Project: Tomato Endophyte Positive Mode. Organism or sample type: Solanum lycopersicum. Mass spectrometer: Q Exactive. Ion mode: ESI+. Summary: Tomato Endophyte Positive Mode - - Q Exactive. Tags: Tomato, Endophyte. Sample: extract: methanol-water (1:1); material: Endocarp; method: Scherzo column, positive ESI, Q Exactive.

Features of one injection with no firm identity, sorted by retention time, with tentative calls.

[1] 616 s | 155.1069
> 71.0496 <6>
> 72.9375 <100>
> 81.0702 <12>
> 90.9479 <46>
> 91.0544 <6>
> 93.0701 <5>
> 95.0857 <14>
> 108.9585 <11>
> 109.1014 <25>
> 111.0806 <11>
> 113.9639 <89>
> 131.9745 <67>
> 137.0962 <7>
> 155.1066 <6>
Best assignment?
C9H15O2+; most likely C9H14O2 as [M+H]+. No structure assigned. Much of the strong signal is not assigned to this ion.

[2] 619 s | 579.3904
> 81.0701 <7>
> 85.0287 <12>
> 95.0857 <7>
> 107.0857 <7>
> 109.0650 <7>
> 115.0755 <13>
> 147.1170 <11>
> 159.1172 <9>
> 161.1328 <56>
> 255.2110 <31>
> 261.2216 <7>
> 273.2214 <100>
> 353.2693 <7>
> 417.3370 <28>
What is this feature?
Likely Timosaponin a1, CC1CCC2(OC1)OC1CC3C4CCC5CC(OC6OC(CO)C(O)C(O)C6O)CCC5(C)C4CCC3(C)C1C2C or a close isomer (C33H54O8, [M+H]+). Estimated probability 0.80.
Peaks: 417.3370 = C27H45O3+ (C6H10O5 lost); 353.2693 = C21H37O4+; 273.2214 = C19H29O+; 261.2216 = C18H29O+; 255.2110 = C19H27+; 161.1328 = C12H17+; 159.1172 = C12H15+; 147.1170 = C11H15+; 115.0755 = C6H11O2+; 109.0650 = C7H9O+; 107.0857 = C8H11+; 95.0857 = C7H11+; 85.0287 = C4H5O2+; 81.0701 = C6H9+
Structure candidates, most likely first: Timosaponin a1, CC1CCC2(OC1)OC1CC3C4CCC5CC(OC6OC(CO)C(O)C(O)C6O)CCC5(C)C4CCC3(C)C1C2C as [M+H]+ (6%); Asparagoside B, CC(CCC1(O)OC2CC3C4CCC5CC(O)CCC5(C)C4CCC3(C)C2C1C)COC1OC(CO)C(O)C(O)C1O as [M+H-H2O]+ (4%); CC1CCC2(OC1)OC1CC3C4CCC5CC(OC(O)C(O)=C(O)C(O)CCO)CCC5(C)C4CCC3(C)C1C2C as [M+H]+ (4%); not listed (86%)

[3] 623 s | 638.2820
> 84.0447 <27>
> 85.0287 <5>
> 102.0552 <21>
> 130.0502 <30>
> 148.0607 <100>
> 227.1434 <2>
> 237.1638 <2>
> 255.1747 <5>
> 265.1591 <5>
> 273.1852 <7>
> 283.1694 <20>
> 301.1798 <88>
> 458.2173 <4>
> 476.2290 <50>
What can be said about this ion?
C31H44NO13+; most likely C31H43NO13 as [M+H]+. No structure assigned. Estimated probability 0.85.
Peaks: 476.2290 = C25H34NO8+ (C6H10O5 lost); 458.2173 = C25H32NO7+ (C6H12O6 lost); 301.1798 = C19H25O3+; 283.1694 = C19H23O2+; 273.1852 = C18H25O2+; 265.1591 = C19H21O+; 255.1747 = C18H23O+; 148.0607 = C5H10NO4+; 130.0502 = C5H8NO3+; 102.0552 = C4H8NO2+; 85.0287 = C4H5O2+; 84.0447 = C4H6NO+

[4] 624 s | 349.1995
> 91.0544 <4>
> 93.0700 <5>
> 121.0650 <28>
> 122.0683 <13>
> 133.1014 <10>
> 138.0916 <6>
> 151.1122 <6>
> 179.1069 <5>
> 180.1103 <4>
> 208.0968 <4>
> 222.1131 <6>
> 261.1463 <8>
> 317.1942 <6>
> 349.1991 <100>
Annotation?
Ion formula probably C18H30NaO5+. This scan alone may not settle the call. Estimated probability 0.74.
Peaks: 349.1991 = C18H30NaO5+ precursor; 261.1463 = C14H22NaO3+ (C4H8O2 lost); 179.1069 = C11H15O2+ (C7H15NaO3 lost); 151.1122 = C10H15O+ (C8H15NaO4 lost); 133.1014 = C10H13+; 121.0650 = C8H9O+; 93.0700 = C7H9+; 91.0544 = C7H7+

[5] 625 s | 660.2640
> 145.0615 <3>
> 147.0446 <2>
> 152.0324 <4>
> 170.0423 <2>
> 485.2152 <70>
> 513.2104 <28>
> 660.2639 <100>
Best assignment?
C31H43NNaO13+; most likely C31H43NO13 as [M+Na]+. No structure assigned. Another ion of the same compound would help confirm this. Estimated probability 0.79.
Peaks: 660.2639 = C31H43NNaO13+ precursor; 485.2152 = C25H34NaO8+ (C6H9NO5 lost); 152.0324 = C5H7NNaO3+

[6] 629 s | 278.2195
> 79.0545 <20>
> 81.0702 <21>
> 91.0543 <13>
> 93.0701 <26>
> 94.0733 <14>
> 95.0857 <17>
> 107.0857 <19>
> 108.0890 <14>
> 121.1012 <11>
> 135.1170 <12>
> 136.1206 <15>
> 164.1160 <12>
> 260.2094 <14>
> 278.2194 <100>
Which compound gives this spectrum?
Composition C18H29O2+; not identified further. The selected precursor is its M+1 isotope peak. Estimated probability 0.98.

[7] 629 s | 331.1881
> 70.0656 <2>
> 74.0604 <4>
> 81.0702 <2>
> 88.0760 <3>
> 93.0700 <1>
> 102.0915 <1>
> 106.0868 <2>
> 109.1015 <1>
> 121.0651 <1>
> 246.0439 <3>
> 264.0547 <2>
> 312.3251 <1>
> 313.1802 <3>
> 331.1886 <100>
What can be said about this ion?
Low-mass fragments fit 121.0651 C8H9O+, 109.1015 C8H13+, 106.0868 C4H12NO2+, 102.0915 C5H12NO+, 93.0700 C7H9+, 88.0760 C4H10NO+, 81.0702 C6H9+, 74.0604 C3H8NO+, 70.0656 C4H8N+. Formula: undetermined. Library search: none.

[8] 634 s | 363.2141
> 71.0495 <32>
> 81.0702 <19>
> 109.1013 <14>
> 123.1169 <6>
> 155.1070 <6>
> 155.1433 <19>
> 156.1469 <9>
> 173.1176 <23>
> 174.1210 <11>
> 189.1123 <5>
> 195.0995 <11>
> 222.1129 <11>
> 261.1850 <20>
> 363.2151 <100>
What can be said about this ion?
Ion formula probably C19H32NaO5+. Estimated probability 0.50.
Peaks: 363.2151 = C19H32NaO5+ precursor; 261.1850 = C17H25O2+ (C2H7NaO3 lost); 195.0995 = C9H16NaO3+ (C10H16O2 lost); 189.1123 = C9H17O4+ (C10H15NaO lost); 173.1176 = C9H17O3+ (C10H15NaO2 lost); 155.1433 = C10H19O+; 155.1070 = C9H15O2+; 123.1169 = C9H15+; 109.1013 = C8H13+; 81.0702 = C6H9+; 71.0495 = C4H7O+

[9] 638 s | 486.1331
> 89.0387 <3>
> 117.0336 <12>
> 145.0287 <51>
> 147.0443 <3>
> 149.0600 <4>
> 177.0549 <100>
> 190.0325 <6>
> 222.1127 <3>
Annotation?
Ranked ion formulas (unconfirmed): C31H20NO5+ (89% of fragment height); C23H24N3O7S+ (96% of fragment height). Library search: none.

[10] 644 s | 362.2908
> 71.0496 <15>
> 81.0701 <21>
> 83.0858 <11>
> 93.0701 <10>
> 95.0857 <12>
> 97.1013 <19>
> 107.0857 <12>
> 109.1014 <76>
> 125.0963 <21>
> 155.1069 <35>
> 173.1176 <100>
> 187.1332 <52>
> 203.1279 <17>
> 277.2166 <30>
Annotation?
Probably FA 19:1;O3, C19H36O5, as [M+NH4]+. Estimated probability 0.80.
Peaks: 277.2166 = C18H29O2+ (CH11NO3 lost); 203.1279 = C10H19O4+ (C9H21NO lost); 187.1332 = C10H19O3+ (C9H21NO2 lost); 173.1176 = C9H17O3+ (C10H23NO2 lost); 155.1069 = C9H15O2+; 125.0963 = C8H13O+; 109.1014 = C8H13+; 107.0857 = C8H11+; 97.1013 = C7H13+; 95.0857 = C7H11+; 93.0701 = C7H9+; 83.0858 = C6H11+; 81.0701 = C6H9+; 71.0496 = C4H7O+

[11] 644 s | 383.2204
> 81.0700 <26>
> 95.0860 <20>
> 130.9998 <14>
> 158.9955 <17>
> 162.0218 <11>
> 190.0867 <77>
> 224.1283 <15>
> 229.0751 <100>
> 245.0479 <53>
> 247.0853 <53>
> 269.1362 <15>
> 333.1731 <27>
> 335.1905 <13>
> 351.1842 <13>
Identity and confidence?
Low-mass fragments fit 95.0860 C7H11+, 81.0700 C6H9+. Formula: undetermined. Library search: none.

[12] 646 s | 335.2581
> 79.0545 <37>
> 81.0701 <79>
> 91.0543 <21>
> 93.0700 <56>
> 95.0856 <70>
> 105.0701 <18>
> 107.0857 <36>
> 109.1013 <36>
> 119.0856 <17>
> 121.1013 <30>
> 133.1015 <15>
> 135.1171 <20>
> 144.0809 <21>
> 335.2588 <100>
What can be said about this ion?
Tentatively the lipid MG 18:3 (C21H36O4, [M+H-H2O]+). Estimated probability 0.69.
Peaks: 335.2588 = C21H35O3+ precursor; 135.1171 = C10H15+; 133.1015 = C10H13+; 121.1013 = C9H13+; 119.0856 = C9H11+; 109.1013 = C8H13+; 107.0857 = C8H11+; 105.0701 = C8H9+; 95.0856 = C7H11+; 93.0700 = C7H9+; 91.0543 = C7H7+; 81.0701 = C6H9+; 79.0545 = C6H7+

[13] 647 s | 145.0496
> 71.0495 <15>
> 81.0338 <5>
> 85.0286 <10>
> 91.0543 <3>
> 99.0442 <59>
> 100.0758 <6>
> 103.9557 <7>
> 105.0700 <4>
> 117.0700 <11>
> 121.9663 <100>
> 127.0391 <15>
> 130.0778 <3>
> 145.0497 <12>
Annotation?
Composition C6H9O4+; not identified further.

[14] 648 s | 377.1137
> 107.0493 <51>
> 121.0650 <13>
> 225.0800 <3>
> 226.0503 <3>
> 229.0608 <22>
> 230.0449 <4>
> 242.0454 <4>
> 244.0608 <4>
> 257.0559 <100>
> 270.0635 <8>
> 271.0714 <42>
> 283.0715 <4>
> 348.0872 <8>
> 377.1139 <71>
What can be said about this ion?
C21H17N2O5+; most likely C21H16N2O5 as [M+H]+. No structure assigned. Estimated probability 0.75.
Peaks: 377.1139 = C21H17N2O5+ precursor; 348.0872 = C20H14NO5+ (CH3N lost); 283.0715 = C15H11N2O4+ (C6H6O lost); 271.0714 = C14H11N2O4+ (C7H6O lost); 257.0559 = C13H9N2O4+ (C8H8O lost); 244.0608 = C13H10NO4+ (C8H7NO lost); 229.0608 = C12H9N2O3+ (C9H8O2 lost); 121.0650 = C8H9O+; 107.0493 = C7H7O+

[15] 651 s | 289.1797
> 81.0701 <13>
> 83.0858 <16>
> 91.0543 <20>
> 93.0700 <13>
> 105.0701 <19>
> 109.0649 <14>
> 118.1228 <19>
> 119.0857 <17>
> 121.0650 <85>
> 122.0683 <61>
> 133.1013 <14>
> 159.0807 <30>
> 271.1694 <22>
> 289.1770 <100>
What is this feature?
Neutral losses: H2O to 271.1694. Low-mass fragments fit 133.1013 C10H13+, 121.0650 C8H9O+, 119.0857 C9H11+, 118.1228 C6H16NO+, 109.0649 C7H9O+, 105.0701 C8H9+, 93.0700 C7H9+, 91.0543 C7H7+, 83.0858 C6H11+, 81.0701 C6H9+. Formula: undetermined. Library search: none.

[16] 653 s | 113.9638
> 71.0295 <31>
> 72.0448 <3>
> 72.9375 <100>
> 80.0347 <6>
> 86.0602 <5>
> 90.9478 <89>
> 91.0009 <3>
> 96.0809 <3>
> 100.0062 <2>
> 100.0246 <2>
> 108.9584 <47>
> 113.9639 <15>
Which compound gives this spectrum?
Reads as iron adduct ion (FeC2H4NO+). Estimated probability 0.97.

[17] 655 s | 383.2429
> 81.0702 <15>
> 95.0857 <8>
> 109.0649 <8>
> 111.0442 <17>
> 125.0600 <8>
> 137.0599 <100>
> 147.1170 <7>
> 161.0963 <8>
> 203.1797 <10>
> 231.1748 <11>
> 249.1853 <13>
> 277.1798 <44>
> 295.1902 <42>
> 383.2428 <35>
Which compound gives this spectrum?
C21H35O6+; most likely C21H34O6 as [M+H]+. No structure assigned. Estimated probability 0.81.
Peaks: 383.2428 = C21H35O6+ precursor; 295.1902 = C17H27O4+ (C4H8O2 lost); 277.1798 = C17H25O3+ (C4H10O3 lost); 249.1853 = C16H25O2+ (C5H10O4 lost); 231.1748 = C16H23O+ (C5H12O5 lost); 203.1797 = C15H23+ (C6H12O6 lost); 161.0963 = C11H13O+; 147.1170 = C11H15+; 137.0599 = C8H9O2+; 125.0600 = C7H9O2+; 111.0442 = C6H7O2+; 109.0649 = C7H9O+; 95.0857 = C7H11+; 81.0702 = C6H9+

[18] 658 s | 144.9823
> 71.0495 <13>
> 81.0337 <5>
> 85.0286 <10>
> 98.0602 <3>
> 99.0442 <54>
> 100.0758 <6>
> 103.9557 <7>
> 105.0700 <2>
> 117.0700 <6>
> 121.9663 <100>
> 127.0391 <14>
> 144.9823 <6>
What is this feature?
Reads as inorganic or metal-containing ion. This scan alone may not settle the call. Estimated probability 0.78.

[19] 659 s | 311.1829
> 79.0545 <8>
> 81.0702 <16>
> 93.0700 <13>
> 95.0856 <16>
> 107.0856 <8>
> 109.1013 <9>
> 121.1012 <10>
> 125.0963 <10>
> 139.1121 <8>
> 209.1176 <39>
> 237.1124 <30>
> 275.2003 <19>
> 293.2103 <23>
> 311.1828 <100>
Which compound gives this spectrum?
Low-mass fragments fit 139.1121 C9H15O+, 125.0963 C8H13O+, 121.1012 C9H13+, 109.1013 C8H13+, 107.0856 C8H11+, 95.0856 C7H11+, 93.0700 C7H9+, 81.0702 C6H9+, 79.0545 C6H7+. Formula: undetermined. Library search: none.

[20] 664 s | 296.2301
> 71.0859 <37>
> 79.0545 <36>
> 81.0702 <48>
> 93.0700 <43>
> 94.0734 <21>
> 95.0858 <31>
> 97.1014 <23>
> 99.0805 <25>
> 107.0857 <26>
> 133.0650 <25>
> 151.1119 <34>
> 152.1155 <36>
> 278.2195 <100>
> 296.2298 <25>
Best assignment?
Composition C18H31O3+; not identified further. Class: Fatty Acyls. The selected precursor is its M+1 isotope peak. Estimated probability 0.98.

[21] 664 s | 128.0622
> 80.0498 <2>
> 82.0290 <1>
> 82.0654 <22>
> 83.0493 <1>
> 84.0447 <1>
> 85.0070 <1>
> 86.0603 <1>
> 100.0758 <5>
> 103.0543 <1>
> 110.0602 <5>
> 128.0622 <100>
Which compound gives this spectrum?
Formula: undetermined. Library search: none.

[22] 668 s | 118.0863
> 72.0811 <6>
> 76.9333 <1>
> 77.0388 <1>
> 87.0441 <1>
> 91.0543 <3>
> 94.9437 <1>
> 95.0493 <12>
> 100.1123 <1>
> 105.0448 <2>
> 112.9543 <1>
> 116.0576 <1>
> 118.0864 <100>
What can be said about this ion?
Ion formula probably C5H12NO2+. This spectrum alone may not be enough to confirm it.

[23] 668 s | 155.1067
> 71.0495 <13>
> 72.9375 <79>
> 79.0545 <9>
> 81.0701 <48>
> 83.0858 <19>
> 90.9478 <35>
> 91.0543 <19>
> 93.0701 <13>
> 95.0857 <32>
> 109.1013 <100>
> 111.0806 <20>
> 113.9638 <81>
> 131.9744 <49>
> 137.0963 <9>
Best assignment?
C9H15O2+; most likely C9H14O2 as [M+H]+. No structure assigned. Estimated probability 0.75.
Peaks: 137.0963 = C9H13O+ (H2O lost); 111.0806 = C7H11O+ (C2H4O lost); 109.1013 = C8H13+ (CH2O2 lost); 95.0857 = C7H11+ (C2H4O2 lost); 93.0701 = C7H9+ (C2H6O2 lost); 91.0543 = C7H7+ (C2H8O2 lost); 83.0858 = C6H11+ (C3H4O2 lost); 81.0701 = C6H9+ (C3H6O2 lost); 79.0545 = C6H7+ (C3H8O2 lost); 71.0495 = C4H7O+ (C5H8O lost)

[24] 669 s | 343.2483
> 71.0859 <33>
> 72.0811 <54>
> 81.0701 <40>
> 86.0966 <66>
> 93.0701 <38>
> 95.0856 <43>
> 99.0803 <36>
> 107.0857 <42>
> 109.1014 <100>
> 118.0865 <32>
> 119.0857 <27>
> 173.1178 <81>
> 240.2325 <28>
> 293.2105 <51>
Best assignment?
Low-mass fragments fit 173.1178 C9H17O3+, 119.0857 C9H11+, 118.0865 C5H12NO2+, 109.1014 C8H13+, 107.0857 C8H11+, 95.0856 C7H11+, 93.0701 C7H9+, 86.0966 C5H12N+, 81.0701 C6H9+, 72.0811 C4H10N+, 71.0859 C5H11+. Formula: undetermined. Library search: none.

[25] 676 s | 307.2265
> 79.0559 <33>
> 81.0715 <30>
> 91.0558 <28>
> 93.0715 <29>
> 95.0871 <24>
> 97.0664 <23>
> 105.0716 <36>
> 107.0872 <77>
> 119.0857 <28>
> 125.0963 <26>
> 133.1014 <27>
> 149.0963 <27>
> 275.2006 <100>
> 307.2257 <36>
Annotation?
Composition C19H31O3+; not identified further. This scan alone may not settle the call. Much of the strong signal is not assigned to this ion.

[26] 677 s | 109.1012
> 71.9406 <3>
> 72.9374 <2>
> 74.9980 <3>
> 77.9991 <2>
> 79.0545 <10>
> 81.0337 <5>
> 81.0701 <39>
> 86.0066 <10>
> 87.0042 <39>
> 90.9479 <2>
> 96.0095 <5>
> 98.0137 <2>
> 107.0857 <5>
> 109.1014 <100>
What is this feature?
Composition C8H13+; not identified further.

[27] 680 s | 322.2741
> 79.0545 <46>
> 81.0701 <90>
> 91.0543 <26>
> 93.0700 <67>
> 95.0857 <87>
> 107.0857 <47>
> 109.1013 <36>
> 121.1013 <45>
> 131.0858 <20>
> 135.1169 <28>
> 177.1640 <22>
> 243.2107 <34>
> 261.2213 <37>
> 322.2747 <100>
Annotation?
Tentatively the lipid NAE 18:3 (C20H35NO2, [M+H]+). Estimated probability 0.58.
Peaks: 322.2747 = C20H36NO2+ precursor; 261.2213 = C18H29O+ (C2H7NO lost); 243.2107 = C18H27+ (C2H9NO2 lost); 177.1640 = C13H21+ (C7H15NO2 lost); 135.1169 = C10H15+ (C10H21NO2 lost); 131.0858 = C10H11+ (C10H25NO2 lost); 121.1013 = C9H13+; 109.1013 = C8H13+; 107.0857 = C8H11+; 95.0857 = C7H11+; 93.0700 = C7H9+; 91.0543 = C7H7+; 81.0701 = C6H9+; 79.0545 = C6H7+

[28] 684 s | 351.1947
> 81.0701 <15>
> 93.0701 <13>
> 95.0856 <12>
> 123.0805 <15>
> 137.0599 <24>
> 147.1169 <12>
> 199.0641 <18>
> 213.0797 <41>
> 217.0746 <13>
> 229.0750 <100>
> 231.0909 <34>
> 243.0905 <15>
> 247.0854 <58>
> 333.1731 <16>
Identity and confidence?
Low-mass fragments fit 147.1169 C11H15+, 123.0805 C8H11O+, 95.0856 C7H11+, 93.0701 C7H9+, 81.0701 C6H9+. Formula: undetermined. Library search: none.

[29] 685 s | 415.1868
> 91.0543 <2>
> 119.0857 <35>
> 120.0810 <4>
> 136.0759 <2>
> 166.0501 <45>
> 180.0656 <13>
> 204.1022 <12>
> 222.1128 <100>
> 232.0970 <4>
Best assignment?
Ranked ion formulas (unconfirmed): C22H27N2O6+ (100% of fragment height). The first would be C22H26N2O6 as [M+H]+. If C22H27N2O6+: main product ions: 232.0970 C13H14NO3+, 222.1128 C12H16NO3+, 204.1022 C12H14NO2+, 180.0656 C9H10NO3+, 166.0501 C8H8NO3+, 119.0857 C9H11+. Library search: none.
